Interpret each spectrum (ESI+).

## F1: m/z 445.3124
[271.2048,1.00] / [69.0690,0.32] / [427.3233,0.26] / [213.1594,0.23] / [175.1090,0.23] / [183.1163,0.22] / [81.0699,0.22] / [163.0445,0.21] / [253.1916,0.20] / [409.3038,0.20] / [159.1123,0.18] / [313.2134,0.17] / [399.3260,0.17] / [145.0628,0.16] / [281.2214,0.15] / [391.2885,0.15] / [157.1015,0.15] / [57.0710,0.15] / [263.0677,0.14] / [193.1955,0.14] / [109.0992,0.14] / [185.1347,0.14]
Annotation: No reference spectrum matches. No confident formula. Fragments with one fitting formula: 157.1015 C12H13+, 81.0699 C6H9+, 69.0690 C5H9+.

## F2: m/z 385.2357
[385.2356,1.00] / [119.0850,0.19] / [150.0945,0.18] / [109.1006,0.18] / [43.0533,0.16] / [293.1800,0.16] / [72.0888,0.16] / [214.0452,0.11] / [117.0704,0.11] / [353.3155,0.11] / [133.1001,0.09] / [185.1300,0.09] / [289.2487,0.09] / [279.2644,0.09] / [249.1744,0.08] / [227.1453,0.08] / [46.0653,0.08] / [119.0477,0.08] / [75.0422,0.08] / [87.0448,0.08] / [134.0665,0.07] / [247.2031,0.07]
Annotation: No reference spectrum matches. No confident formula. Fragments with one fitting formula: 119.0850 C9H11+, 117.0704 C9H9+, 109.1006 C8H13+, 87.0448 C4H7O2+, 46.0653 C2H8N+, 43.0533 C3H7+.

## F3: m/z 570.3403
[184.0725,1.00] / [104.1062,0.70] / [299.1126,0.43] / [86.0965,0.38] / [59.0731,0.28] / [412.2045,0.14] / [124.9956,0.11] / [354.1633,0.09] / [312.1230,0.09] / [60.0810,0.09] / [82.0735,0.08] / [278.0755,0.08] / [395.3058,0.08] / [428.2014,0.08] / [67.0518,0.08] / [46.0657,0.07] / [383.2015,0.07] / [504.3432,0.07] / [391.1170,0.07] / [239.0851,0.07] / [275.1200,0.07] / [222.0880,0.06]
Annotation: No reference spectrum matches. Candidate ion formulas, none certain: C31H49NNaO7+ 0.08. Fragments with one fitting formula: 104.1062 C5H14NO+, 86.0965 C5H12N+, 60.0810 C3H10N+, 46.0657 C2H8N+.

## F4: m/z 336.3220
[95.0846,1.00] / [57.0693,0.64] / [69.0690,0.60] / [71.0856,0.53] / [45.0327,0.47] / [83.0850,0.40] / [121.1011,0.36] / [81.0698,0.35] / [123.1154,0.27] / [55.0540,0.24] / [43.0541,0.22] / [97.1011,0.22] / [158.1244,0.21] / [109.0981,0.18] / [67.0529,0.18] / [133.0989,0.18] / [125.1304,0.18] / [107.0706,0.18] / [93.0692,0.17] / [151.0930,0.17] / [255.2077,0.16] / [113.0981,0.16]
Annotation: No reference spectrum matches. No confident formula. Fragments with one fitting formula: 121.1011 C9H13+, 107.0706 C4H11O3+, 97.1011 C7H13+, 83.0850 C6H11+, 81.0698 C6H9+, 71.0856 C5H11+, 69.0690 C5H9+, 57.0693 C4H9+, 55.0540 C4H7+, 45.0327 C2H5O+, 43.0541 C3H7+.

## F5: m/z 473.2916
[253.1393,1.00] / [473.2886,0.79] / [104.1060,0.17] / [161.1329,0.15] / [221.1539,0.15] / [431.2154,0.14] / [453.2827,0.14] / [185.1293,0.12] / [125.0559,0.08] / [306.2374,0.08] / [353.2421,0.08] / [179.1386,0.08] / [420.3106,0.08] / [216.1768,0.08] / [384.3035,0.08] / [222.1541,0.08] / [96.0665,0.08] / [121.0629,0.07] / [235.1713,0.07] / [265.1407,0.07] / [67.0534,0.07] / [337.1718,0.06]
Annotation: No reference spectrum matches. No confident formula. Losses from the precursor: HF to 453.2827. Fragments with one fitting formula: 161.1329 C12H17+, 104.1060 C5H14NO+.

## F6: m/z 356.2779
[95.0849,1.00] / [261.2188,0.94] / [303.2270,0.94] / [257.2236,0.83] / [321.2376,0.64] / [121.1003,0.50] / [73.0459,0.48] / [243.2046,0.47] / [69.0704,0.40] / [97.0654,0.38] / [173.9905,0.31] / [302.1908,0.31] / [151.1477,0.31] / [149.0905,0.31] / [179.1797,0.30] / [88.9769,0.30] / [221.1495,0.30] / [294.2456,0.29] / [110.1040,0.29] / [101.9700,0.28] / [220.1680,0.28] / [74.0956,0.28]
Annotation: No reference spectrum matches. No confident formula. Fragments with one fitting formula: 151.1477 C11H19+, 97.0654 C6H9O+, 95.0849 C7H11+, 74.0956 C4H12N+, 69.0704 C5H9+.

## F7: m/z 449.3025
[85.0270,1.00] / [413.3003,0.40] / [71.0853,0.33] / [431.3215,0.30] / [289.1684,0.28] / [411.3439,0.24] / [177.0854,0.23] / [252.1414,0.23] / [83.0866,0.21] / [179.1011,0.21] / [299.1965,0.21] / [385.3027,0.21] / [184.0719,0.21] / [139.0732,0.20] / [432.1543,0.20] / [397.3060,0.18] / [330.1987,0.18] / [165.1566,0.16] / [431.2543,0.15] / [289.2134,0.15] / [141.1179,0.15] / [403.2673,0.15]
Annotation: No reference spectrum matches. No confident formula. Fragments with one fitting formula: 83.0866 C6H11+, 71.0853 C5H11+.

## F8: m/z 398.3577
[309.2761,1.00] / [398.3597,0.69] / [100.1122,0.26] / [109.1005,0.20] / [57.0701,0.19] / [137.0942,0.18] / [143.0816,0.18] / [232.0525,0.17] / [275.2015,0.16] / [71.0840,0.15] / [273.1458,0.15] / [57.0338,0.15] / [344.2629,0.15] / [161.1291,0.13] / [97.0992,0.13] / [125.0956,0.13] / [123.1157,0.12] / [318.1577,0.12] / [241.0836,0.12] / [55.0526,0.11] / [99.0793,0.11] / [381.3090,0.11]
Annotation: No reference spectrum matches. No confident formula. Fragments with one fitting formula: 109.1005 C8H13+, 100.1122 C6H14N+, 57.0701 C4H9+, 57.0338 C3H5O+.

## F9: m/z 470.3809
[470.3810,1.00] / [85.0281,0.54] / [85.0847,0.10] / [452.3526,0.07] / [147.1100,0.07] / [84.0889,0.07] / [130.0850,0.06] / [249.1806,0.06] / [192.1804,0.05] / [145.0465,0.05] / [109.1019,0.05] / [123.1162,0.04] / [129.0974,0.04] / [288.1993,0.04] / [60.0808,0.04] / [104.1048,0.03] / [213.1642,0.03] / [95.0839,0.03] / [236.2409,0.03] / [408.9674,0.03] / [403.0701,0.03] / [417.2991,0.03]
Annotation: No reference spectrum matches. No confident formula. Fragments with one fitting formula: 123.1162 C9H15+, 109.1019 C8H13+, 85.0281 C4H5O2+, 60.0808 C3H10N+.

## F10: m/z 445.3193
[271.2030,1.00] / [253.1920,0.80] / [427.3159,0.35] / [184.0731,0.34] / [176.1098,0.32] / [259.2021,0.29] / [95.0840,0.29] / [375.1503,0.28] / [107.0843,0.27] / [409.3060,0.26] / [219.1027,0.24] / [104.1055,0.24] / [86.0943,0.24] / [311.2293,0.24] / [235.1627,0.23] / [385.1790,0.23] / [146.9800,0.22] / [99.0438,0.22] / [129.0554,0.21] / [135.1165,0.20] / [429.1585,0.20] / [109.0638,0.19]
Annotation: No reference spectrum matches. No confident formula. Fragments with one fitting formula: 135.1165 C10H15+.

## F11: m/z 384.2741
[177.0905,1.00] <C11H13O2+> / [71.0858,0.97] <C5H11+> / [149.0954,0.79] <C10H13O+> / [57.0700,0.67] <C4H9+> / [121.0637,0.62] <C8H9O+> / [133.0650,0.46] <C9H9O+> / [103.0383,0.45] <C4H7O3+> / [135.0809,0.38] <C9H11O+> / [45.0336,0.28] <C2H5O+> / [105.0698,0.26] <C8H9+> / [85.1003,0.25] <C6H13+> / [83.0845,0.21] <C6H11+> / [277.2147,0.18] <C18H29O2+> / [115.0757,0.18] <C6H11O2+> / [87.0426,0.17] / [241.1045,0.17] / [139.0744,0.17] <C8H11O2+> / [93.0693,0.16] <C7H9+> / [367.2390,0.16] / [236.1489,0.15] <C10H22NO5+> / [145.0625,0.14] / [149.0528,0.14]
Annotation: Likely formula C21H34O5 ([M+NH4]+, ion C21H38NO5+). Confidence 0.84.

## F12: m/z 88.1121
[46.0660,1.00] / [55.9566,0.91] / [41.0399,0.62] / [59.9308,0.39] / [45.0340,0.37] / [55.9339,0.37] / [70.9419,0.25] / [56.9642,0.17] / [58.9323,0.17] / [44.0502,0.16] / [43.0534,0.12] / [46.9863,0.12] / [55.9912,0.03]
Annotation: Likely formula C5H13N ([M+H]+, ion C5H14N+). Some main peaks are unassigned, so the spectrum may be mixed.

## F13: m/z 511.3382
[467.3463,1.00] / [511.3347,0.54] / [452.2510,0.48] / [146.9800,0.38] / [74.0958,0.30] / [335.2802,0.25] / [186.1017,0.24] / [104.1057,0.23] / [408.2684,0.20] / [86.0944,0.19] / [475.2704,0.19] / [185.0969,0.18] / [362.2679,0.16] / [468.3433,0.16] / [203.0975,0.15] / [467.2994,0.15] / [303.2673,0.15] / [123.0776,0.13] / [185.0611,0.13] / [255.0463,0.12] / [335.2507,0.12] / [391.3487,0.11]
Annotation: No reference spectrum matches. No confident formula. Losses from the precursor: CO2 to 467.3463. Fragments with one fitting formula: 104.1057 C5H14NO+, 74.0958 C4H12N+.

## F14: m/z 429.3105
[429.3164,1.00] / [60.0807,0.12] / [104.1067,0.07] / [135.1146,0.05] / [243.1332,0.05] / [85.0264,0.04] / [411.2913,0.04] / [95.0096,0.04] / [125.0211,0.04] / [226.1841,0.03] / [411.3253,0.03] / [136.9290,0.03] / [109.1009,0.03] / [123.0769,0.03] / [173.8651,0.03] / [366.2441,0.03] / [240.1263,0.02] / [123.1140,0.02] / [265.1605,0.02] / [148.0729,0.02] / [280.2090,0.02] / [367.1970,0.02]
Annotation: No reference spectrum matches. No confident formula. Fragments with one fitting formula: 109.1009 C8H13+, 104.1067 C5H14NO+, 60.0807 C3H10N+.

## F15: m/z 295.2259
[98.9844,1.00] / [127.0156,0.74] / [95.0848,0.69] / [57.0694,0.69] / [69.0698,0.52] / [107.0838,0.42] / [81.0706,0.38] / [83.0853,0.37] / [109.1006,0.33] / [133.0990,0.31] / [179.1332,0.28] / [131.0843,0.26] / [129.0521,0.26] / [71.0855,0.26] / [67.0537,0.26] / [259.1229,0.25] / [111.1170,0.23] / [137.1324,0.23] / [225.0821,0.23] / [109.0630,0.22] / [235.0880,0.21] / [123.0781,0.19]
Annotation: Ion formula C18H31O3+; adduct and structure open. Some main peaks are unassigned, so the spectrum may be mixed.

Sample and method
Species: Homo sapiens
Instrument: 6545 Q-TOF LC/MS
Project: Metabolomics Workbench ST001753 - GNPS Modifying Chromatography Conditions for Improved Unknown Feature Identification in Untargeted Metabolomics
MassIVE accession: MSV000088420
